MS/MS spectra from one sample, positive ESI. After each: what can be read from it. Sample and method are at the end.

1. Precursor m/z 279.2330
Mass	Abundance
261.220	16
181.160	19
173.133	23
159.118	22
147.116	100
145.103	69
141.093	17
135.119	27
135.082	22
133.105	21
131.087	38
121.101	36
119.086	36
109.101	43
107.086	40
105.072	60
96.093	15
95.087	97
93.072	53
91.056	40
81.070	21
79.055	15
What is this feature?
Composition C18H31O2+; not identified further. Retention 8.3 min.
Peak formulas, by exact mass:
  79.055 = C6H7+
  81.070 = C6H9+
  95.087 = C7H11+
  107.086 = C8H11+
  109.101 = C8H13+
  119.086 = C9H11+
  131.087 = C10H11+
  135.082 = C9H11O+
  141.093 = C8H13O2+
  145.103 = C11H13+
  181.160 = C12H21O+ loss of C6H10O

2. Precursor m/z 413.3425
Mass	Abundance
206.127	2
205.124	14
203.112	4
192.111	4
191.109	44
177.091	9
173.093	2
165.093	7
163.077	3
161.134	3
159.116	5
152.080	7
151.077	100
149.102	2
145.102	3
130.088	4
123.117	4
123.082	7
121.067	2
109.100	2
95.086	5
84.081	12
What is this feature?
Low-mass fragments fit 165.093 C10H13O2+, 84.081 C5H10N+. Retention 8.3 min.

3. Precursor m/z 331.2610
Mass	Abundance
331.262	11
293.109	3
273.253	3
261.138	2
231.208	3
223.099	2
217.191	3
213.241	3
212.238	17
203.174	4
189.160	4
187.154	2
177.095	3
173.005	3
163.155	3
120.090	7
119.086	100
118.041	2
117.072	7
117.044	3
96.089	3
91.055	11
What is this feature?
Candidate ion formulas, none certain: C17H35N2O4+ 0.10. Low-mass fragments fit 119.086 C9H11+, 91.055 C7H7+. Retention 8.3 min.

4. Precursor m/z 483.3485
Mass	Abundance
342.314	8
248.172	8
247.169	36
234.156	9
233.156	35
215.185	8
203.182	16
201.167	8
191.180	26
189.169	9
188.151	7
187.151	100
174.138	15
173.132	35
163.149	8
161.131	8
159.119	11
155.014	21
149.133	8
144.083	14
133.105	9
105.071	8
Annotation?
Low-mass fragments fit 163.149 C12H19+, 159.119 C12H15+, 149.133 C11H17+, 144.083 C10H10N+, 105.071 C8H9+. Retention 8.4 min.

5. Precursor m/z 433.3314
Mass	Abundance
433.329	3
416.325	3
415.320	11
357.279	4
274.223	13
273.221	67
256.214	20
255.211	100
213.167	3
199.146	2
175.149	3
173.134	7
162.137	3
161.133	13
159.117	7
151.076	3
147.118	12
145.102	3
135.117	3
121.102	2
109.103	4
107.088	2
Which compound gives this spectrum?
[M+H]+ of C27H44O4; a weak lead is Barbourgenin, CC1C2C(CC3C4CCC5CC(O)CCC5(C)C4CCC32C)OC12CCC(CO)CO2 or something close to it. Retention 8.4 min.
Peak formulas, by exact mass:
  147.118 = C11H15+
  159.117 = C12H15+
  161.133 = C12H17+
  173.134 = C13H17+
  255.211 = C19H27+
  357.279 = C24H37O2+ loss of C3H8O2
  433.329 = precursor

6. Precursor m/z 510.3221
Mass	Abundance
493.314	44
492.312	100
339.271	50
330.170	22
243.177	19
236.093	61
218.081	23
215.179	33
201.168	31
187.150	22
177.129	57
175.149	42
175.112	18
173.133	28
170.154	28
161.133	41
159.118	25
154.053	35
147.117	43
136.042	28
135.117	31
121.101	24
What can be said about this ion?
Tentative composition C31H44NO5+. Retention 8.4 min.
Peak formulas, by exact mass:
  135.117 = C10H15+
  159.118 = C12H15+
  161.133 = C12H17+
  170.154 = C10H20NO+
  173.133 = C13H17+
  175.112 = C12H15O+
  175.149 = C13H19+
  177.129 = C12H17O+
  187.150 = C14H19+
  218.081 = C12H12NO3+
  236.093 = C12H14NO4+
  243.177 = C17H23O+
  330.170 = C19H24NO4+
  339.271 = C24H35O+
  492.312 = C31H42NO4+ loss of H2O
Structure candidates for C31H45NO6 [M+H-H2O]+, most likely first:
  CC(CCC(=O)Nc1ccc(O)c(C(=O)O)c1)C1CCC2C3CCC4CC(O)CCC4(C)C3CC(O)C12C (in silico): 0.20
  none of these: 0.80

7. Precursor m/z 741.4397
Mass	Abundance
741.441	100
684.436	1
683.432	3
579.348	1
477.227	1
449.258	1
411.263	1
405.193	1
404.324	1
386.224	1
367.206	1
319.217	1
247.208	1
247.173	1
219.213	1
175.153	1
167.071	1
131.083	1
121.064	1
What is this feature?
Tentative composition C37H66NaO13+. Another ion of the same compound would help confirm this. Retention 8.4 min.

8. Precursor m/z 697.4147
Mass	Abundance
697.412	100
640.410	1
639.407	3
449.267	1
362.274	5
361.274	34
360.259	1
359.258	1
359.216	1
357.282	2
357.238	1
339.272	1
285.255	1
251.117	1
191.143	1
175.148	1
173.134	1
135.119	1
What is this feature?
Tentative composition C35H62NaO12+. Another ion of the same compound would help confirm this. Retention 8.5 min.
Peak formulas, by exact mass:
  357.282 = C24H37O2+
  639.407 = C33H60NaO10+ loss of C2H2O2
  697.412 = precursor

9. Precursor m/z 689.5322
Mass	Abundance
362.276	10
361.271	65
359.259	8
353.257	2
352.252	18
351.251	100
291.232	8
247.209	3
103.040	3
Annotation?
Tentative composition C40H74NaO7+. Retention 8.5 min.
Peak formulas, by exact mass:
  351.251 = C19H36NaO4+
  361.271 = C21H38NaO3+

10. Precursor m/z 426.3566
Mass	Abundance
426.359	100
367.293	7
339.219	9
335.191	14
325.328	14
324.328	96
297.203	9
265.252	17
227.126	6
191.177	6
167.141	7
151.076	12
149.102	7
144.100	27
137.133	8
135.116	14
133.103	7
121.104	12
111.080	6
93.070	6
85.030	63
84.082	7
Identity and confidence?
Tentative composition C25H48NO4+. Retention 8.5 min.
Peak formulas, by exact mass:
  84.082 = C5H10N+
  85.030 = C4H5O2+
  93.070 = C7H9+
  137.133 = C10H17+
  151.076 = C9H11O2+
  324.328 = C21H42NO+
  426.359 = precursor

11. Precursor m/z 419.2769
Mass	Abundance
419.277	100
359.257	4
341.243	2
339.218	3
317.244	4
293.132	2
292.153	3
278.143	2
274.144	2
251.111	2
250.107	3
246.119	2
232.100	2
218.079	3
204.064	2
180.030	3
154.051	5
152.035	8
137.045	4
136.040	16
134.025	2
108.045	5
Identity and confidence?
Neutral losses: C2H4O2 to 359.257. Retention 8.6 min.

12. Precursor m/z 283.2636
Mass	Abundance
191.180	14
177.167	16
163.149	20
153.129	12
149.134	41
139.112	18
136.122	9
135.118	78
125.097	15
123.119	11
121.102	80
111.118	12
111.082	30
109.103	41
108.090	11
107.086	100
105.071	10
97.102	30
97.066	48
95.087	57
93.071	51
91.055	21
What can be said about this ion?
C18H35O2+; most likely C18H34O2 as [M+H]+. No structure assigned. Likely class: Fatty Acyls. Retention 8.6 min.
Peak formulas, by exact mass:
  91.055 = C7H7+
  93.071 = C7H9+
  95.087 = C7H11+
  97.066 = C6H9O+
  97.102 = C7H13+
  105.071 = C8H9+
  107.086 = C8H11+
  109.103 = C8H13+
  111.082 = C7H11O+
  111.118 = C8H15+
  121.102 = C9H13+
  125.097 = C8H13O+
  135.118 = C10H15+
  139.112 = C9H15O+
  149.134 = C11H17+
  153.129 = C10H17O+

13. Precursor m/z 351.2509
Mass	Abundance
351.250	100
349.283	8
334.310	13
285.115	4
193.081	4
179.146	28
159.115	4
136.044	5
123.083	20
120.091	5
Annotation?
Composition C19H36NaO4+; not identified further. Another ion of the same compound would help confirm this. Retention 8.6 min.

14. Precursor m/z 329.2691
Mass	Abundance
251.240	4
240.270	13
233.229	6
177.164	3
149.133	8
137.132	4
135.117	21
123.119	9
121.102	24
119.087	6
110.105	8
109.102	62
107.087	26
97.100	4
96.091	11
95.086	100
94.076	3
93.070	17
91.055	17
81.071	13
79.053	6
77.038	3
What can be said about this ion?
[M+H]+ of C19H36O4; probably 1,2-dihydroxyheptadec-16-en-4-yl acetate, C=CCCCCCCCCCCCC(CC(O)CO)OC(C)=O or a near isomer. Likely class: Fatty Acyls. Retention 8.6 min.
Peak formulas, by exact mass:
  91.055 = C7H7+
  93.070 = C7H9+
  95.086 = C7H11+
  107.087 = C8H11+
  109.102 = C8H13+
  121.102 = C9H13+
  135.117 = C10H15+
  149.133 = C11H17+
  233.229 = C17H29+ loss of C2H8O4
Structure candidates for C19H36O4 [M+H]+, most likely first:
  Avocadene 1-acetate, C=CCCCCCCCCCCCC(O)CC(O)COC(C)=O: 0.30
  1,5-dihydroxyheptadec-16-en-3-yl acetate, C=CCCCCCCCCCCC(O)CC(CCO)OC(C)=O: 0.11
  1,2-dihydroxyheptadec-16-en-4-yl acetate, C=CCCCCCCCCCCCC(CC(O)CO)OC(C)=O: 0.07
  [(3R,5R)-1,3-dihydroxyheptadec-16-en-5-yl] acetate, C=CCCCCCCCCCCC(CC(O)CCO)OC(C)=O: 0.07
  3,5-dihydroxyheptadec-16-enyl acetate, C=CCCCCCCCCCCC(O)CC(O)CCOC(C)=O: 0.04
  none of these: 0.41

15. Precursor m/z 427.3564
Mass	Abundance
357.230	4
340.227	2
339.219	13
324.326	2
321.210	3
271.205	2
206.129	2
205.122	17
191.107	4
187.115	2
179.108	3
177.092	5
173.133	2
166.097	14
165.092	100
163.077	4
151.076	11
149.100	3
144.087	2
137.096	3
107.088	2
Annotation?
C29H47O2+; most likely C29H46O2 as [M+H]+. No structure assigned. Likely class: Prenol lipids. Retention 8.7 min.
Peak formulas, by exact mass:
  151.076 = C9H11O2+
  165.092 = C10H13O2+
  177.092 = C11H13O2+
  205.122 = C13H17O2+
Structure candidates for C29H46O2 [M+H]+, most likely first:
  CC(C)=CCCC(C)=CCCC(C)CCCC1(C)CCc2c(C)c(O)c(C)c(C)c2O1: 0.30
  CC(C)=CCCC(C)=CCCC(C)=CCCC(C)CCc1c(C)c(O)c(C)c(C)c1O: 0.08
  none of these: 0.62

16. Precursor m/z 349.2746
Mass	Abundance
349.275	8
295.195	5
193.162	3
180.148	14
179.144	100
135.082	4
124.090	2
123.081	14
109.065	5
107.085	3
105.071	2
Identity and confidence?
[M+H]+ of C22H36O3; a weak lead is 12,15-Epoxy-13,14-dimethyleicosa-10,12,14-trienoic acid, CCCCCc1oc(C=CCCCCCCCCC(=O)O)c(C)c1C or something close to it. Retention 8.7 min.
Peak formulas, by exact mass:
  109.065 = C7H9O+
  123.081 = C8H11O+
  179.144 = C12H19O+
  349.275 = precursor
Structure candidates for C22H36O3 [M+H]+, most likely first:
  12,15-Epoxy-13,14-dimethyleicosa-10,12,14-trienoic acid, CCCCCc1oc(C=CCCCCCCCCC(=O)O)c(C)c1C: 0.40
  10-(4-octylfuran-3-yl)dec-8-enoic acid, CCCCCCCCc1cocc1CC=CCCCCCCC(=O)O: 0.04
  none of these: 0.56

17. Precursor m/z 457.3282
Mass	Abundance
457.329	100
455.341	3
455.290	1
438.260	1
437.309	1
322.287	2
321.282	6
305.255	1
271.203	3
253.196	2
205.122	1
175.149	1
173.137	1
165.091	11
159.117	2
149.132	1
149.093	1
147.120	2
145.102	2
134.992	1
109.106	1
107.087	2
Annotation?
Low-mass fragments fit 149.093 C5H13N2O3+, 145.102 C11H13+, 107.087 C8H11+. Retention 8.7 min.

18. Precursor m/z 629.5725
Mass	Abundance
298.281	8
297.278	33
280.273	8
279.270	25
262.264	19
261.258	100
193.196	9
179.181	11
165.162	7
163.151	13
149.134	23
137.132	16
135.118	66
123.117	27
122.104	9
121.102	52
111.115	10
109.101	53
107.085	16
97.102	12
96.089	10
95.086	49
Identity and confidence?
Low-mass fragments fit 149.134 C11H17+, 135.118 C10H15+, 121.102 C9H13+, 109.101 C8H13+, 97.102 C7H13+, 95.086 C7H11+. Retention 8.7 min.

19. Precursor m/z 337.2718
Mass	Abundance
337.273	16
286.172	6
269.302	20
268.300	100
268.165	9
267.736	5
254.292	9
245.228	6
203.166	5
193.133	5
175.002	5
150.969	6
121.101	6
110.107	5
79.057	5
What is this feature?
Composition C19H38NaO3+; not identified further. Another ion of the same compound would help confirm this. Some main peaks are unassigned, so the spectrum may be mixed. Retention 8.8 min.

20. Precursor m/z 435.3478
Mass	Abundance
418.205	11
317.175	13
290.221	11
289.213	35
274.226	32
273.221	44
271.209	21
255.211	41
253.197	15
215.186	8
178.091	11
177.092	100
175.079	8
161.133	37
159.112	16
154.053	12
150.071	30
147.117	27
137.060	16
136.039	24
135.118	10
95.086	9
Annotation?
Tentative composition C27H47O4+. Some main peaks are unassigned, so the spectrum may be mixed. Retention 8.8 min.

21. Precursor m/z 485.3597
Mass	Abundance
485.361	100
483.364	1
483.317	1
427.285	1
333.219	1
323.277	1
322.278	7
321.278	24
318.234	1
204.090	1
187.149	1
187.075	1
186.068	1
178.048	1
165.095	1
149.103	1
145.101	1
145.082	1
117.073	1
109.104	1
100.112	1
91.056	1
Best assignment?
C29H50NaO4+; most likely C29H50O4 as [M+Na]+. No structure assigned. Another ion of the same compound would help confirm this. Retention 8.9 min.
Peak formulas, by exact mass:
  321.278 = C19H38NaO2+
  485.361 = precursor

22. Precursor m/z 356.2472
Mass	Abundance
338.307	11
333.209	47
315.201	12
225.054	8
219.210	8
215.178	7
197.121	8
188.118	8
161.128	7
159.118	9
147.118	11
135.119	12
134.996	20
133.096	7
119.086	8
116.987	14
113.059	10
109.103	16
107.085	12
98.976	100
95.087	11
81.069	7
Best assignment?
Low-mass fragments fit 147.118 C11H15+, 119.086 C9H11+. Retention 8.9 min.

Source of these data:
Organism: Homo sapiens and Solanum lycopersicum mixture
Mass spectrometer: maXis
Preparation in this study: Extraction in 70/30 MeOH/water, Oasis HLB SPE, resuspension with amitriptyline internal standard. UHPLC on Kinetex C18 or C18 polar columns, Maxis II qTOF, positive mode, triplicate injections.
Sample: serum percent: 0; extract: 70/30 methanol/water, SPE Oasis HLB; material: mixture of human serum (NIST SRM 1950), human fecal extracts and tomato seedling extract
Data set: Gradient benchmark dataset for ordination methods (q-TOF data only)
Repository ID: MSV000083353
